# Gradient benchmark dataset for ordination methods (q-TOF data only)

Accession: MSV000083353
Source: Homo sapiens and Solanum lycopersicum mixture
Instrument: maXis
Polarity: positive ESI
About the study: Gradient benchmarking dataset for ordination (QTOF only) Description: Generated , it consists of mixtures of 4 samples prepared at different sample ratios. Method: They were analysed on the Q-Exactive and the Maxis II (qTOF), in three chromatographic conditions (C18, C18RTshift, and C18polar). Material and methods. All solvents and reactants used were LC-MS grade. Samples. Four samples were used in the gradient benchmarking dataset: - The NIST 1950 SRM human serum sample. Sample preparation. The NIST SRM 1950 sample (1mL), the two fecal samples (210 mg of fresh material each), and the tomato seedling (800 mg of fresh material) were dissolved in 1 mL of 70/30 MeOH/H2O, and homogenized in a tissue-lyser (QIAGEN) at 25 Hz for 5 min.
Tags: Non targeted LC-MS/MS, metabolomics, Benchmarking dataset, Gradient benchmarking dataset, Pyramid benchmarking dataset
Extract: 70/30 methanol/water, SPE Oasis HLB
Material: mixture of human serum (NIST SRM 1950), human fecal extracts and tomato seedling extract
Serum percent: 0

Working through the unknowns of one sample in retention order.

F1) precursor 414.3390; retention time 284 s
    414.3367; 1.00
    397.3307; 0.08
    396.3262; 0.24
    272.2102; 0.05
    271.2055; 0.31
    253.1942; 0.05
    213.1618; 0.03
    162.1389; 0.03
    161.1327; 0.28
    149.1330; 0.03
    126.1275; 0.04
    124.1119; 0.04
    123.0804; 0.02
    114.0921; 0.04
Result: [M+H]+ of C27H43NO2; best candidate, uncertain: Solasodine, CC1CCC2(NC1)OC1CC3C4CC=C5CC(O)CCC5(C)C4CCC3(C)C1C2C. Likely class: Steroids and steroid derivatives. A better scan would help confirm this.
Structure candidates for C27H43NO2 [M+H]+, most likely first: 0.61 Solasodine, CC1CCC2(NC1)OC1CC3C4CC=C5CC(O)CCC5(C)C4CCC3(C)C1C2C; 0.04 CC1=C(CCC(C)CN)OC2CC3C4CC=C5CC(O)CCC5(C)C4CCC3(C)C12; 0.03 CC1CCC2(NC1)OC1CC3C4CC=C5CC(O)CCC5(C)C4CCC3C1(C)C2C; 0.03 CC1CCC2(NC1)OC1CC3C4CCC5CCC=C(O)C5(C)C4CCC3(C)C1C2C; 0.29 not listed
Peak assignments: 114.0921 C6H12NO+; 123.0804 C8H11O+; 124.1119 C8H14N+; 126.1275 C8H16N+; 149.1330 C11H17+; 161.1327 C12H17+; 213.1618 C16H21+; 253.1942 C19H25+; 271.2055 C19H27O+; 396.3262 C27H42NO+; 414.3367 C27H44NO2+ precursor

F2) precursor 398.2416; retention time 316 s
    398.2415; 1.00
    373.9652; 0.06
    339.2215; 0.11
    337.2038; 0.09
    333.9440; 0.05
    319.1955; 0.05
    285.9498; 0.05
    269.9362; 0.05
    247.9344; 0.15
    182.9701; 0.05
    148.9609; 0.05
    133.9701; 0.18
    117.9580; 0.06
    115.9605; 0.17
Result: Composition C21H33N3NaO3+; not identified further. Another ion of the same compound would help confirm this.

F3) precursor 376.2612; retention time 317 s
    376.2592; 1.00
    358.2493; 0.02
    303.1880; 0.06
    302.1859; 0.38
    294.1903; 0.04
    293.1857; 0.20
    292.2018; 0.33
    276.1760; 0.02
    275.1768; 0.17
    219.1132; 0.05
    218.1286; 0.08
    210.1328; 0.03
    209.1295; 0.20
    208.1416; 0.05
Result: [M+H]+ of C21H33N3O3; a weak lead is CC(C)(C)C(=O)Nc1cc(NC(=O)C(C)(C)C)cc(NC(=O)C(C)(C)C)c1 or something close to it. Likely class: Benzene and substituted derivatives.
Structure candidates for C21H33N3O3 [M+H]+, most likely first: 0.40 CC(C)(C)C(=O)Nc1cc(NC(=O)C(C)(C)C)cc(NC(=O)C(C)(C)C)c1; 0.60 not listed
Peak assignments: 209.1295 C11H17N2O2+; 218.1286 C12H16N3O+; 219.1132 C12H15N2O2+; 275.1768 C16H23N2O2+; 276.1760 C20H22N+; 292.2018 C16H26N3O2+; 293.1857 C16H25N2O3+; 302.1859 C17H24N3O2+; 358.2493 C21H32N3O2+; 376.2592 C21H34N3O3+ precursor

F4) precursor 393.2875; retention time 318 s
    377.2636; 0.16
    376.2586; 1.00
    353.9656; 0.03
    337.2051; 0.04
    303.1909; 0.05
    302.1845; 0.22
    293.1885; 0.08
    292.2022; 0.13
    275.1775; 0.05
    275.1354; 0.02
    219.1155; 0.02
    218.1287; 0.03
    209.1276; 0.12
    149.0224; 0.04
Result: [M+NH4]+ of C21H33N3O3; a weak lead is CC(C)(C)C(=O)Nc1cc(NC(=O)C(C)(C)C)cc(NC(=O)C(C)(C)C)c1 or something close to it. Likely class: Benzene and substituted derivatives.
Structure candidates for C21H33N3O3 [M+NH4]+, most likely first: 0.38 CC(C)(C)C(=O)Nc1cc(NC(=O)C(C)(C)C)cc(NC(=O)C(C)(C)C)c1; 0.05 N-[3,5-bis(2-methylbutanoylamino)phenyl]-2-methylbutanamide, CCC(C)C(=O)Nc1cc(NC(=O)C(C)CC)cc(NC(=O)C(C)CC)c1; 0.57 not listed
Peak assignments: 149.0224 C8H5O3+; 209.1276 C11H17N2O2+; 275.1775 C16H23N2O2+; 292.2022 C16H26N3O2+; 376.2586 C21H34N3O3+

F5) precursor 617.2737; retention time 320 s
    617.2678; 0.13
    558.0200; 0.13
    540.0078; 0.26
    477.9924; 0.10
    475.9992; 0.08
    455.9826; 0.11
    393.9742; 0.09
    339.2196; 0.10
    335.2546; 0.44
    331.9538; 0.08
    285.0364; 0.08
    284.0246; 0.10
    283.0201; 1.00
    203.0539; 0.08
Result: Ion C27H47NaO12P+, likely [M+Na]+ of C27H47O12P; structure open. Likely class: Glycerophospholipids.

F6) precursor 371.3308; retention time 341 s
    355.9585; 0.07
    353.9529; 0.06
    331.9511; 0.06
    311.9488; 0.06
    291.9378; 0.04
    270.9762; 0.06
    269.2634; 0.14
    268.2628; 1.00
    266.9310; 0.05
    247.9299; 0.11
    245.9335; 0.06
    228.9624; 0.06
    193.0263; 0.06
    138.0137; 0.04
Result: Best ion formula, uncertain: C21H43N2O3+. A better scan would help confirm this.
Peak assignments: 268.2628 C17H34NO+

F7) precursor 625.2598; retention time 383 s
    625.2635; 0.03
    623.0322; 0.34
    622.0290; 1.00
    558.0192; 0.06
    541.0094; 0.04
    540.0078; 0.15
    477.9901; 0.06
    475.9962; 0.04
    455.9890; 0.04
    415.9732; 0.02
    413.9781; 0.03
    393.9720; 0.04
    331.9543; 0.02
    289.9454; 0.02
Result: Best ion formula, uncertain: C36H37N2O8+. Some main peaks are unassigned, so the spectrum may be mixed.

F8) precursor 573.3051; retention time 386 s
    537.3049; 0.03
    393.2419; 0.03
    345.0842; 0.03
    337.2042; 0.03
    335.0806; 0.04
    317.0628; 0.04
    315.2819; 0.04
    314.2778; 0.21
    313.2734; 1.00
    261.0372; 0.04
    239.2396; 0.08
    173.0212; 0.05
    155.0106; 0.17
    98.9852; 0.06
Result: Probably LPI 16:0, C25H49O12P, as [M+H]+.
Peak assignments: 98.9852 H4O4P+; 155.0106 C3H8O5P+; 239.2396 C16H31O+; 313.2734 C19H37O3+

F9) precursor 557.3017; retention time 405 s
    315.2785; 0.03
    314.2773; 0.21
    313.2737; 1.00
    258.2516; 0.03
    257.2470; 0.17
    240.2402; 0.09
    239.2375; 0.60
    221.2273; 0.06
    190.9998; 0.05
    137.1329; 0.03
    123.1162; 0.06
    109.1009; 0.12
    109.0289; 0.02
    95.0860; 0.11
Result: A weak lead: SQMG 16:0, C25H48O11S, [M+H]+.
Peak assignments: 95.0860 C7H11+; 109.1009 C8H13+; 123.1162 C9H15+; 190.9998 C6H7O5S+; 221.2273 C16H29+; 239.2375 C16H31O+; 257.2470 C16H33O2+; 313.2737 C19H37O3+

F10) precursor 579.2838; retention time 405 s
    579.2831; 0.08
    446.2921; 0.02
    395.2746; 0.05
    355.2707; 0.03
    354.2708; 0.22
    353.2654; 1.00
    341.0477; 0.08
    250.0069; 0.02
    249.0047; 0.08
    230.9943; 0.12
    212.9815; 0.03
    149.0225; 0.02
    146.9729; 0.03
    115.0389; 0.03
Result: A weak lead: SQMG 16:0, C25H48O11S, [M+Na]+.
Peak assignments: 341.0477 C9H18NaO10S+; 579.2831 C25H48NaO11S+ precursor

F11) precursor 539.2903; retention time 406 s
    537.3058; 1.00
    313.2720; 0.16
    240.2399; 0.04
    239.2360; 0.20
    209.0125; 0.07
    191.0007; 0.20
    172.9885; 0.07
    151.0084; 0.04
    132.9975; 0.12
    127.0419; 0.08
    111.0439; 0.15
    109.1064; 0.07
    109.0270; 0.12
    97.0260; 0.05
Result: Composition C25H47O10S+; not identified further. Another ion of the same compound would help confirm this.

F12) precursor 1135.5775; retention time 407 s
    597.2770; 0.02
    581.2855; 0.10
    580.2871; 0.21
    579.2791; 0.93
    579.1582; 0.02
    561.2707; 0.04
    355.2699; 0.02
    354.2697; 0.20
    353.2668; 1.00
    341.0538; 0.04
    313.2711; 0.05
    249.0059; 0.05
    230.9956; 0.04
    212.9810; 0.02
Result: Best ion formula, uncertain: C50H96NaO22S2+. Some main peaks are unassigned, so the spectrum may be mixed.

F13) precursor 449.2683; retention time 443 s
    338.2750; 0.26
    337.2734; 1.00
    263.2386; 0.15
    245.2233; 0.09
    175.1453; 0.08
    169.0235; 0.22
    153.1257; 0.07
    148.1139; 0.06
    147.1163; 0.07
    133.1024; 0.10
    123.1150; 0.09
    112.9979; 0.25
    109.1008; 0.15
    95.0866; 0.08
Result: [M+H]+ of C22H41O7P; a weak lead is CCCCCC=CCC=CCCCCCCCC(=O)OCC(O)COP(=O)(O)OC or something close to it. A better scan would help confirm this.
Structure candidates for C22H41O7P [M+H]+, most likely first: 0.57 CCCCCC=CCC=CCCCCCCCC(=O)OCC(O)COP(=O)(O)OC; 0.43 not listed
Peak assignments: 95.0866 C7H11+; 109.1008 C8H13+; 112.9979 CH6O4P+; 123.1150 C9H15+; 133.1024 C10H13+; 147.1163 C11H15+; 153.1257 C10H17O+; 263.2386 C18H31O+; 337.2734 C21H37O3+

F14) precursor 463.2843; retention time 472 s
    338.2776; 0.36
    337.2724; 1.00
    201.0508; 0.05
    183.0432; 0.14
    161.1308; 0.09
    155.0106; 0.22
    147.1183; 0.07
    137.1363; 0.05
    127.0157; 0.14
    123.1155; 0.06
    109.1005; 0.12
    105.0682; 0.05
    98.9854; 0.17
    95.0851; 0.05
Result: [M+H]+ of C23H43O7P; a weak lead is CCCCCC=CCC=CCCCCCCCC(=O)OCC(O)COP(=O)(O)OCC or something close to it. Likely class: Glycerophospholipids.
Structure candidates for C23H43O7P [M+H]+, most likely first: 0.23 CCCCCC=CCC=CCCCCCCCC(=O)OCC(O)COP(=O)(O)OCC; 0.05 CCCCCC=CCC=CCCCCCCCC(=O)OC(CO)COP(=O)(O)OCC (in silico); 0.72 not listed
Peak assignments: 95.0851 C7H11+; 98.9854 H4O4P+; 105.0682 C8H9+; 109.1005 C8H13+; 123.1155 C9H15+; 127.0157 C2H8O4P+; 147.1183 C11H15+; 155.0106 C3H8O5P+; 161.1308 C12H17+; 201.0508 C5H14O6P+; 337.2724 C21H37O3+

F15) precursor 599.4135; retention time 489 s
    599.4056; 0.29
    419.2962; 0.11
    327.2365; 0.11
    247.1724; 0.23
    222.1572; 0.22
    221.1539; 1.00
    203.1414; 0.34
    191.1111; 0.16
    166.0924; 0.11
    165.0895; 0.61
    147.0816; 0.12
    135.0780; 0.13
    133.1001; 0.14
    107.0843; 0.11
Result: Best ion formula, uncertain: C40H55O4+. Likely class: Prenol lipids.
Peak assignments: 107.0843 C8H11+; 133.1001 C10H13+; 147.0816 C10H11O+; 165.0895 C10H13O2+; 203.1414 C14H19O+; 221.1539 C14H21O2+; 419.2962 C29H39O2+; 599.4056 C40H55O4+ precursor

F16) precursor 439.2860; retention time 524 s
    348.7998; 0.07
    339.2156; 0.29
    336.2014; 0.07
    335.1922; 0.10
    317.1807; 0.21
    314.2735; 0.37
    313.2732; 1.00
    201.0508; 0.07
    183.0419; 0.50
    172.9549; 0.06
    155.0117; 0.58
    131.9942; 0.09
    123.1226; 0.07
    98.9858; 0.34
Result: [M+H]+ of C21H43O7P; a weak lead is CCCCCCCCCCCCCCCC(=O)OCC(O)COP(=O)(O)OCC or something close to it. A better scan would help confirm this.
Structure candidates for C21H43O7P [M+H]+, most likely first: 0.54 CCCCCCCCCCCCCCCC(=O)OCC(O)COP(=O)(O)OCC; 0.46 not listed
Peak assignments: 98.9858 H4O4P+; 201.0508 C5H14O6P+; 313.2732 C19H37O3+

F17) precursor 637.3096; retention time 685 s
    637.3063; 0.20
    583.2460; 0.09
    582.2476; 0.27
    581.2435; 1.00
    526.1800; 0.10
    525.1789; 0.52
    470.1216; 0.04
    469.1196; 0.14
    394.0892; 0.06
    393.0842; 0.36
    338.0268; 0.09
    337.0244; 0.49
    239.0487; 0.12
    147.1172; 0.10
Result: Best ion formula, uncertain: C33H51O8P2+.
Structure candidates for C33H50O8P2 [M+H]+, most likely first: 0.47 CC(C)(C)c1ccc(OP2(=O)OCC3(CO2)COP(=O)(Oc2ccc(C(C)(C)C)cc2C(C)(C)C)OC3)c(C(C)(C)C)c1; 0.53 not listed
Peak assignments: 147.1172 C11H15+; 393.0842 C15H23O8P2+; 469.1196 C21H27O8P2+; 525.1789 C25H35O8P2+; 581.2435 C29H43O8P2+; 637.3063 C33H51O8P2+ precursor

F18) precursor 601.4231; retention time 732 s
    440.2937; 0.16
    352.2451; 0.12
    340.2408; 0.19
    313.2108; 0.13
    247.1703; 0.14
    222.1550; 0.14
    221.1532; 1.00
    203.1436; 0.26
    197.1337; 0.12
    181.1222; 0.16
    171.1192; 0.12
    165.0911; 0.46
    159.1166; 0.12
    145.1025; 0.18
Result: Best ion formula, uncertain: C40H57O4+.
Peak assignments: 145.1025 C11H13+; 159.1166 C12H15+; 165.0911 C10H13O2+; 181.1222 C11H17O2+; 197.1337 C15H17+; 203.1436 C14H19O+; 221.1532 C14H21O2+; 247.1703 C16H23O2+

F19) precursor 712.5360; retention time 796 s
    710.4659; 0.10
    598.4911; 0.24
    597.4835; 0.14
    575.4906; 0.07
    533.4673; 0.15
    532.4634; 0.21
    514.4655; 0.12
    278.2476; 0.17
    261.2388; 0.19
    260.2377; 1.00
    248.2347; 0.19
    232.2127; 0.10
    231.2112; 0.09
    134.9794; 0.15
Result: Probably HexCer 34:3;O3, C40H73NO9, as [M+H]+.
Peak assignments: 231.2112 C17H27+; 248.2347 C17H30N+; 260.2377 C18H30N+; 278.2476 C18H32NO+; 514.4655 C34H60NO2+; 533.4673 C38H61O+; 575.4906 C33H67O7+; 597.4835 C39H65O4+

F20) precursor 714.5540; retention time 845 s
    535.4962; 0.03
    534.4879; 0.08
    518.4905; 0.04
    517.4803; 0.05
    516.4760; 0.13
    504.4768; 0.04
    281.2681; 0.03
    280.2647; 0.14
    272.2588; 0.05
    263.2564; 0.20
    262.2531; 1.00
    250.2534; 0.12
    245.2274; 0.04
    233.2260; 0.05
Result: Ion C40H76NO9+, likely [M+H]+ of C40H75NO9; structure open. Likely class: Sphingolipids.
Peak assignments: 233.2260 C17H29+; 250.2534 C17H32N+; 262.2531 C18H32N+; 272.2588 C16H34NO2+; 280.2647 C18H34NO+; 504.4768 C33H62NO2+; 516.4760 C34H62NO2+; 518.4905 C34H64NO2+; 534.4879 C34H64NO3+

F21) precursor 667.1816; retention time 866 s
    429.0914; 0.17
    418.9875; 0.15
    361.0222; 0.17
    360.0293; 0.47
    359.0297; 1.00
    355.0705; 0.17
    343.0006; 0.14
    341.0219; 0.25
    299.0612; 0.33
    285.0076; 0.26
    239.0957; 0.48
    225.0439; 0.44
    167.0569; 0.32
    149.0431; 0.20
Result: Likely siloxane background ion.

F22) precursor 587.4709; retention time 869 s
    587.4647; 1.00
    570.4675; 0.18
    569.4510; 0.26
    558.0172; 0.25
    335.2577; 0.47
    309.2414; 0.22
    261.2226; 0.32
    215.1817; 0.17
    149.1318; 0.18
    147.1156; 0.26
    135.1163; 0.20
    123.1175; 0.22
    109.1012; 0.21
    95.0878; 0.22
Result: Best ion formula, uncertain: C37H63O5+.
Peak assignments: 109.1012 C8H13+; 123.1175 C9H15+; 135.1163 C10H15+; 147.1156 C11H15+; 149.1318 C11H17+; 215.1817 C16H23+; 261.2226 C18H29O+; 309.2414 C19H33O3+; 335.2577 C21H35O3+; 569.4510 C37H61O4+; 587.4647 C37H63O5+ precursor

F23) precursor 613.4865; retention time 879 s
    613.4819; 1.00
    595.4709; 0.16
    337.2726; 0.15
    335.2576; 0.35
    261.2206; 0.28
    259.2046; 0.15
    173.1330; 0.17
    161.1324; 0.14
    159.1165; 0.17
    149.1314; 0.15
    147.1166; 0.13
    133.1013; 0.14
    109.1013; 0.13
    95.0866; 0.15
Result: Ion C39H65O5+, likely [M+H]+ of C39H64O5; structure open. Likely class: Glycerolipids. A better scan would help confirm this.
Peak assignments: 95.0866 C7H11+; 109.1013 C8H13+; 133.1013 C10H13+; 147.1166 C11H15+; 149.1314 C11H17+; 159.1165 C12H15+; 161.1324 C12H17+; 173.1330 C13H17+; 259.2046 C18H27O+; 261.2206 C18H29O+; 335.2576 C21H35O3+; 337.2726 C21H37O3+; 595.4709 C39H63O4+; 613.4819 C39H65O5+ precursor

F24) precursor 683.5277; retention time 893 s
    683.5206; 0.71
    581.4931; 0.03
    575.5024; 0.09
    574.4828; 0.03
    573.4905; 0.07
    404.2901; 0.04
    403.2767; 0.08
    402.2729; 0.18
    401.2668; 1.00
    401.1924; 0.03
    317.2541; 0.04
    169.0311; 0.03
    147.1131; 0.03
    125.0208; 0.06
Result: Best ion formula, uncertain: C43H71O6+. A better scan would help confirm this.
Peak assignments: 401.2668 C25H37O4+; 573.4905 C37H65O4+; 575.5024 C37H67O4+; 683.5206 C43H71O6+ precursor

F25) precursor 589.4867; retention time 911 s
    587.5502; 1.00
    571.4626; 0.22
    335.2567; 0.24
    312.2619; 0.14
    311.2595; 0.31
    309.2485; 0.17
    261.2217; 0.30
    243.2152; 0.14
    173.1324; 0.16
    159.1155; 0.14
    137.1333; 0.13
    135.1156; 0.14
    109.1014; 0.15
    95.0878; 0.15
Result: Best ion formula, uncertain: C37H65O5+.
Peak assignments: 109.1014 C8H13+; 135.1156 C10H15+; 137.1333 C10H17+; 159.1155 C12H15+; 173.1324 C13H17+; 261.2217 C18H29O+; 311.2595 C19H35O3+; 335.2567 C21H35O3+

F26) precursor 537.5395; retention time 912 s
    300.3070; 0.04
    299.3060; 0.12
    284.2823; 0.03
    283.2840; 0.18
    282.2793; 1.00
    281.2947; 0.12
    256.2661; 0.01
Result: [M+H]+ of C34H68N2O2; a weak lead is N-[2-(hexadecanoylamino)ethyl]hexadecanamide, CCCCCCCCCCCCCCCC(=O)NCCNC(=O)CCCCCCCCCCCCCCC or something close to it. Likely class: Fatty Acyls.
Structure candidates for C34H68N2O2 [M+H]+, most likely first: 0.50 N-[2-(hexadecanoylamino)ethyl]hexadecanamide, CCCCCCCCCCCCCCCC(=O)NCCNC(=O)CCCCCCCCCCCCCCC; 0.50 not listed
Peak assignments: 281.2947 C18H37N2+; 282.2793 C18H36NO+; 299.3060 C18H39N2O+

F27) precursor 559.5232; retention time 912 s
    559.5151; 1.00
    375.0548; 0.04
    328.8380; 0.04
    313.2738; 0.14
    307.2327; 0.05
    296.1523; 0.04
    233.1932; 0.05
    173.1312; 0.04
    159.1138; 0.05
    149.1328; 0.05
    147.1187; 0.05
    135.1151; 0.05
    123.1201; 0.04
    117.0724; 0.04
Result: [M+Na]+ of C34H68N2O2; a weak lead is N-[2-(hexadecanoylamino)ethyl]hexadecanamide, CCCCCCCCCCCCCCCC(=O)NCCNC(=O)CCCCCCCCCCCCCCC or something close to it. Likely class: Fatty Acyls. Another ion of the same compound would help confirm this.
Peak assignments: 149.1328 C11H17+; 307.2327 C16H32N2NaO2+; 559.5151 C34H68N2NaO2+ precursor

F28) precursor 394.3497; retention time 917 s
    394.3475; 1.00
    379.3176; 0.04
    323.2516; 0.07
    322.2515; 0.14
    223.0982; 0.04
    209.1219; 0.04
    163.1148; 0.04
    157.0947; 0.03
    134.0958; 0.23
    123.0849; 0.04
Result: Likely DODPA, CC(C)(C)CC(C)(C)c1ccc(Nc2ccc(C(C)(C)CC(C)(C)C)cc2)cc1 or a close isomer (C28H43N, [M+H]+). Likely class: Benzene and substituted derivatives. A better scan would help confirm this.
Structure candidates for C28H43N [M+H]+, most likely first: 0.43 DODPA, CC(C)(C)CC(C)(C)c1ccc(Nc2ccc(C(C)(C)CC(C)(C)C)cc2)cc1; 0.09 CCCCCC(C)(C)c1ccc(Nc2ccc(C(C)(C)CCCCC)cc2)cc1; 0.03 CCCC(C)C(C)(C)c1ccc(Nc2ccc(C(C)(C)C(C)CCC)cc2)cc1; 0.45 not listed
Peak assignments: 134.0958 C9H12N+; 322.2515 C23H32N+; 394.3475 C28H44N+ precursor

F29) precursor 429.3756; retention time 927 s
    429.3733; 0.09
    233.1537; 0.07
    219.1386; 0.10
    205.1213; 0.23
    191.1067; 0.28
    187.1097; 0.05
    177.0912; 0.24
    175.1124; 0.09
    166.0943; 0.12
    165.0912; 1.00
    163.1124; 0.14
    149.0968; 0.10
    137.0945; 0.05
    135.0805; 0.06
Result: Ion C29H49O2+, likely [M+H]+ of C29H48O2; structure open. Likely class: Prenol lipids.
Structure candidates for C29H48O2 [M+H]+, most likely first: 0.30 C=C(C)CCCC(C)CCCC(C)CCCC1(C)CCc2c(C)c(O)c(C)c(C)c2O1; 0.03 C=C(C)C(CCC(C)CCCC(C)C)CCC1(C)CCc2c(C)c(O)c(C)c(C)c2O1; 0.67 not listed
Peak assignments: 135.0805 C9H11O+; 137.0945 C9H13O+; 149.0968 C10H13O+; 163.1124 C11H15O+; 165.0912 C10H13O2+; 175.1124 C12H15O+; 177.0912 C11H13O2+; 187.1097 C13H15O+; 191.1067 C12H15O2+; 205.1213 C13H17O2+; 219.1386 C14H19O2+; 233.1537 C15H21O2+; 429.3733 C29H49O2+ precursor
